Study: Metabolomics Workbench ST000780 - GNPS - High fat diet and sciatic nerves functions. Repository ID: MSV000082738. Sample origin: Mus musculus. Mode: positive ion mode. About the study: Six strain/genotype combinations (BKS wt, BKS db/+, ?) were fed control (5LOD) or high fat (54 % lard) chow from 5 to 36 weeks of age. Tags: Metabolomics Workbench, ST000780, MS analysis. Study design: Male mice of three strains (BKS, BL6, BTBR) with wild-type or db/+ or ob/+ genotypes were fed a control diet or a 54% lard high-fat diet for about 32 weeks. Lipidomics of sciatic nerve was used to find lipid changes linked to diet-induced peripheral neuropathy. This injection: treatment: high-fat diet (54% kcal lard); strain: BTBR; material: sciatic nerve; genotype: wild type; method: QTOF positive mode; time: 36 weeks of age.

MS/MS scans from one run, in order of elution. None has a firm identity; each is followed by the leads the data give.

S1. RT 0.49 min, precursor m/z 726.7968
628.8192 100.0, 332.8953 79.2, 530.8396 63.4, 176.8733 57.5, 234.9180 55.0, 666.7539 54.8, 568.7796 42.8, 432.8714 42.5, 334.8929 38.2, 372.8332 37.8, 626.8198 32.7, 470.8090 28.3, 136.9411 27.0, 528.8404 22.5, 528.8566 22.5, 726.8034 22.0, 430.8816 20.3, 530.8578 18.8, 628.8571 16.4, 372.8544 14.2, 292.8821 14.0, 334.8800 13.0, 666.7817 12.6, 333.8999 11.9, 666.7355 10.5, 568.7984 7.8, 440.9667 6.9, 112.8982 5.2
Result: Probably not a sample metabolite as such: salt cluster ion, C7H13O22P2Na6K2+. Confidence 0.54.

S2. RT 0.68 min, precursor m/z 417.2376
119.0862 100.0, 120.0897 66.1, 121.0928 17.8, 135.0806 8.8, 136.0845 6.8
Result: Tentative formulas, best first: C23H33N2O5+ (score 0.23, explains 83%). Small ions: 119.0862 C9H11+.

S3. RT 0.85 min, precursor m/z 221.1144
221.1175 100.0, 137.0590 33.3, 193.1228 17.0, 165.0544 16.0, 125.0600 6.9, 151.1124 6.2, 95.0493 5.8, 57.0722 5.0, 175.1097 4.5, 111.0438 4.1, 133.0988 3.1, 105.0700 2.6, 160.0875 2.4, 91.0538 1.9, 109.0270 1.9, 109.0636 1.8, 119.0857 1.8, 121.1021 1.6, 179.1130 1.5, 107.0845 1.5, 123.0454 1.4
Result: Mass differences fit CH2O2 to 175.1097. Small ions: 151.1124 C10H15O+.

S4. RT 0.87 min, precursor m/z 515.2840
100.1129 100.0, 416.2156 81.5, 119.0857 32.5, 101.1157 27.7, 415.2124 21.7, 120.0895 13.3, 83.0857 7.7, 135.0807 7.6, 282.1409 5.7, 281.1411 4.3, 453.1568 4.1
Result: Small ions: 119.0857 C9H11+, 100.1129 C6H14N+, 83.0857 C6H11+.

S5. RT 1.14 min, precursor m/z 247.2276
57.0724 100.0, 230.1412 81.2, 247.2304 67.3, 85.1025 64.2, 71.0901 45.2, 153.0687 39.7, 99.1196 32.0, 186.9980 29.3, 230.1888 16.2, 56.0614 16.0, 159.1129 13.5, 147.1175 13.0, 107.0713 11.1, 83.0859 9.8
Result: Composition C14H31O3+; not identified further. This scan alone may not settle the call.

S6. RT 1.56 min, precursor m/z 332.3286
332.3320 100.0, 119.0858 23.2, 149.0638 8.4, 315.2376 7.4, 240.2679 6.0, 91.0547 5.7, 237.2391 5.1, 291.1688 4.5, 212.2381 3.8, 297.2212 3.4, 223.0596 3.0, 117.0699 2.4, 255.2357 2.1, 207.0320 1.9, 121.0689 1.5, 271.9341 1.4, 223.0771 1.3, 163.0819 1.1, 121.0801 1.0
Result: Tentatively dodecyl-[(4-ethylphenyl)methyl]-dimethylazanium, CCCCCCCCCCCC[N+](C)(C)Cc1ccc(CC)cc1 or a related isomer (C23H42N, [M]+). This scan alone may not settle the call. Confidence 0.58.
Peak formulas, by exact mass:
  332.3320 C23H42N+ (precursor)
  240.2679 C16H34N+ (C7H8 lost)
  212.2381 C14H30N+
  119.0858 C9H11+
  117.0699 C9H9+
  91.0547 C7H7+
Possible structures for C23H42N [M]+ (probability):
  dodecyl-[(4-ethylphenyl)methyl]-dimethylazanium, CCCCCCCCCCCC[N+](C)(C)Cc1ccc(CC)cc1 (0.58)
  other (0.42)

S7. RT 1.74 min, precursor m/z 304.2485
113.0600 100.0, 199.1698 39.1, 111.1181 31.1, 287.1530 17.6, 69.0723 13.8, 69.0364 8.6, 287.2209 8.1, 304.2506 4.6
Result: Ion formula probably C16H34NO4+. The call may need more than this one scan. Confidence 0.63.
Peak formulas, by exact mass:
  304.2506 C16H34NO4+ (precursor)
  287.2209 C16H31O4+ (NH3 lost)
  199.1698 C12H23O2+
  113.0600 C6H9O2+
Possible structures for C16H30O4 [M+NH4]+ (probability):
  2,2,4-Trimethyl-1,3-pentadienol diisobutyrate, CC(C)C(=O)OCC(C)(C)C(OC(=O)C(C)C)C(C)C (0.40)
  (3-butanoyloxy-2,2,4-trimethylpentyl) butanoate, CCCC(=O)OCC(C)(C)C(OC(=O)CCC)C(C)C (0.04)
  other (0.56)

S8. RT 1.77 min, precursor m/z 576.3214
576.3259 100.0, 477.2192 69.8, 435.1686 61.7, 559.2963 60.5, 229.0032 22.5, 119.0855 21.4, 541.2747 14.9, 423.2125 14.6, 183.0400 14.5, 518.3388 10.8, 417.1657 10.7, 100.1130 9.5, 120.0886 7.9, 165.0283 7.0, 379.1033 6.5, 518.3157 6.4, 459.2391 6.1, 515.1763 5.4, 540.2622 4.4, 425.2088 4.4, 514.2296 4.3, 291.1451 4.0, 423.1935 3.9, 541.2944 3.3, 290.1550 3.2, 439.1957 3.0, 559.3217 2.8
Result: Mass differences fit NH3 to 559.2963. Small ions: 119.0855 C9H11+, 100.1130 C6H14N+.

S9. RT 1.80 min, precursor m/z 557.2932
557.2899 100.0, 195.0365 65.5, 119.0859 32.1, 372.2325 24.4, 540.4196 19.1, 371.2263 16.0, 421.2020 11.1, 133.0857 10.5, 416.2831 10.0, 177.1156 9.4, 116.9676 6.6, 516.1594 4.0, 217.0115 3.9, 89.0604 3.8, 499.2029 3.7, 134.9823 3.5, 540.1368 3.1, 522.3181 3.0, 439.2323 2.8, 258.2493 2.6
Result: Small ions: 119.0859 C9H11+, 89.0604 C4H9O2+.

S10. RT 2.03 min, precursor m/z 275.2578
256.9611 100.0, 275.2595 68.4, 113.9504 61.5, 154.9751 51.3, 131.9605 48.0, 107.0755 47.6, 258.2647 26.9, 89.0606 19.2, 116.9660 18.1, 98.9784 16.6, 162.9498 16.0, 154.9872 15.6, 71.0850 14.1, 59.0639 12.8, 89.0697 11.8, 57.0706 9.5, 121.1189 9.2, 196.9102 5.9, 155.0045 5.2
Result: Ion formula probably C16H35O3+. The call may need more than this one scan. Some main peaks are unassigned, so the spectrum may be mixed.

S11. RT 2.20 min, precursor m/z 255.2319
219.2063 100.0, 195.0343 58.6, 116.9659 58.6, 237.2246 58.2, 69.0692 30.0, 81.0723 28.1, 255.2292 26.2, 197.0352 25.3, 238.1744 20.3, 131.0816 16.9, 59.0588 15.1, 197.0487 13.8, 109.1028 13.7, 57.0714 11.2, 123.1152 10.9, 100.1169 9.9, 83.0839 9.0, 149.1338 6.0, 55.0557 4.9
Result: Ion formula probably C16H31O2+. Some main peaks are unassigned, so the spectrum may be mixed.

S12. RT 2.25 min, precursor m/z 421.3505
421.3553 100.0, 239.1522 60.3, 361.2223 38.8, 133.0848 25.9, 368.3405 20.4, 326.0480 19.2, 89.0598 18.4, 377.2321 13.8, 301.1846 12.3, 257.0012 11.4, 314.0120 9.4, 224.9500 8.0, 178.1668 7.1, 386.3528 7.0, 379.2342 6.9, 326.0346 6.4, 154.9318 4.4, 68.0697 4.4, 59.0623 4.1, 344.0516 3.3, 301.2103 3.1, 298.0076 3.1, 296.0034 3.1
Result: Ion formula probably C23H49O6+. This scan alone may not settle the call.

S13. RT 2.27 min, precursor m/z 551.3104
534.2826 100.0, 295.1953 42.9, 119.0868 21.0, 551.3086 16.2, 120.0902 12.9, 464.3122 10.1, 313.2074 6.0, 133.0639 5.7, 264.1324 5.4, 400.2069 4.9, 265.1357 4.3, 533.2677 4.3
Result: Mass differences fit NH3 to 534.2826.

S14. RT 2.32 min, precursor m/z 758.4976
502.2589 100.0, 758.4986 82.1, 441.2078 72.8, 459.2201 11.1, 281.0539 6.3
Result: Tentative formulas, best first: C47H68NO7+ (score 0.11, explains 66%).

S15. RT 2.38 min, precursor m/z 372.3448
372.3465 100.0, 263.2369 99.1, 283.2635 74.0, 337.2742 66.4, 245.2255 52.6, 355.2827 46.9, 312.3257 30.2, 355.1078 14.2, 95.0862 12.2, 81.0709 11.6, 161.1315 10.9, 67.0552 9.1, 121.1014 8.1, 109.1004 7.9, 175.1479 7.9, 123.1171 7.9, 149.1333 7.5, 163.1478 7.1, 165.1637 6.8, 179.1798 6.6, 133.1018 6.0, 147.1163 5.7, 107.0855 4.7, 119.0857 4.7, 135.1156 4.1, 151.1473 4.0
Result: Ion formula probably C22H46NO3+. Some main peaks are unassigned, so the spectrum may be mixed.

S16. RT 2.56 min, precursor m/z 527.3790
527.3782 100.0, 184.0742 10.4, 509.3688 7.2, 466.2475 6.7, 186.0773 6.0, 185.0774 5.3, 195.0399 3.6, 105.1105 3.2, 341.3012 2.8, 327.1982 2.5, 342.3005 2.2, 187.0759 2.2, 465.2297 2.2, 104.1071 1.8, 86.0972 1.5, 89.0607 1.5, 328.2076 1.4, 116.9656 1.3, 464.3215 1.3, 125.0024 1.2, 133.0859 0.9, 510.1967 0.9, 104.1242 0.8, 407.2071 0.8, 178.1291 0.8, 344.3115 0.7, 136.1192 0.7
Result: Mass differences fit H2O to 509.3688. Small ions: 104.1071 C5H14NO+, 89.0607 C4H9O2+, 86.0972 C5H12N+. Commonly read as 104.1071 (choline), though other structures fit.

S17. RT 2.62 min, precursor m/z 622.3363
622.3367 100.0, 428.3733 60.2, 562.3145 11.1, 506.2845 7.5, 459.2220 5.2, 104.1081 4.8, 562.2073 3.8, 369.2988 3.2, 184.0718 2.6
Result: Mass differences fit C2H4O2 to 562.3145. Small ions: 104.1081 C5H14NO+.

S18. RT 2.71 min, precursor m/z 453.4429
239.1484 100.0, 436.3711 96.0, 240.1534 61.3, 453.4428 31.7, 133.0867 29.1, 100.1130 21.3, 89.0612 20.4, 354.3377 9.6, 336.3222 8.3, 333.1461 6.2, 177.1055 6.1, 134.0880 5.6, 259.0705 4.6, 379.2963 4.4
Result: Small ions: 133.0867 C6H13O3+, 100.1130 C6H14N+. Commonly read as 133.0867 (polyethylene glycol unit), though other structures fit.

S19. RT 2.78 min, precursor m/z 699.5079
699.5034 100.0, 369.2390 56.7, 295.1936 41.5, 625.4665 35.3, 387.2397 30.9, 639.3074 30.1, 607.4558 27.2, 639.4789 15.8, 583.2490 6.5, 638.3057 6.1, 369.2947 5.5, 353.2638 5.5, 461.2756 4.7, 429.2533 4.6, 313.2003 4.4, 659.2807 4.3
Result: Tentative formulas, best first: C38H72N2O7P+ (score 0.08, explains 73%).
